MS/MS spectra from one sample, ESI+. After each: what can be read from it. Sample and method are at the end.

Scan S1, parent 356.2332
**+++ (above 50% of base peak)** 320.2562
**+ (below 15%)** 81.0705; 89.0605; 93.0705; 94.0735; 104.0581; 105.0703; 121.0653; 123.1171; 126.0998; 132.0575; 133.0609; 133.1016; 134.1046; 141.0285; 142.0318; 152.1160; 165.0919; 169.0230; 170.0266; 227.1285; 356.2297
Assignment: Losses from the precursor: HCl to 320.2562. By mass alone: 133.1016 C10H13+, 93.0705 C7H9+, 89.0605 C4H9O2+. Formula: undetermined. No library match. Retention 6.4 min.

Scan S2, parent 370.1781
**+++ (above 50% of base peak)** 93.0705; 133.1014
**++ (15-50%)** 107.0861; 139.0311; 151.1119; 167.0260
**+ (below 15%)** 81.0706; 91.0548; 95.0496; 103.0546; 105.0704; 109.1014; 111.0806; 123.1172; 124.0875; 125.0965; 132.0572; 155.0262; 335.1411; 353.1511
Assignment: Tentative formulas, best first: C18H29NO5P+, score 0.70; C19H29ClNO4+, score 0.09. If C18H29NO5P+: peaks explained: 353.1511 C18H26O5P+, 151.1119 C10H15O+, 133.1014 C10H13+, 125.0965 C8H13O+, 123.1172 C9H15+, 107.0861 C8H11+, 105.0704 C8H9+, 103.0546 C8H7+, 93.0705 C7H9+, 91.0548 C7H7+, 81.0706 C6H9+. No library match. Retention 6.4 min.

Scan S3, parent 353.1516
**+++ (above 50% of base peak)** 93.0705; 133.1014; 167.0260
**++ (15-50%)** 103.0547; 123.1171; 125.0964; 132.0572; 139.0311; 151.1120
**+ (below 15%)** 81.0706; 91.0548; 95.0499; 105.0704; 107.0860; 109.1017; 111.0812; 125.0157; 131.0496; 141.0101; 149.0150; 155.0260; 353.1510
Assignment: Tentative formulas, best first: C18H26O5P+, score 0.80; C19H26ClO4+, score 0.09. If right, neutral C18H25O5P, [M+H]+. If C18H26O5P+: fragment formulas: 151.1120 C10H15O+, 133.1014 C10H13+, 131.0496 C9H7O+, 125.0964 C8H13O+, 123.1171 C9H15+, 109.1017 C8H13+, 107.0860 C8H11+, 105.0704 C8H9+, 103.0547 C8H7+, 93.0705 C7H9+, 91.0548 C7H7+, 81.0706 C6H9+. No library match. Retention 6.4 min.

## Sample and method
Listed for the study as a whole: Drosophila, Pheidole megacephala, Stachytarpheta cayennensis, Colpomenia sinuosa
Instrument: Q Exactive
Preparation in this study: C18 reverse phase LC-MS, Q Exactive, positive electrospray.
Sample metadata: method: C18 reverse phase, positive mode, Q Exactive; material: seawater dissolved organic matter; latitude and longitude as deposited: 21.64 N, 158.07 W; extract: methanol (100%)
Data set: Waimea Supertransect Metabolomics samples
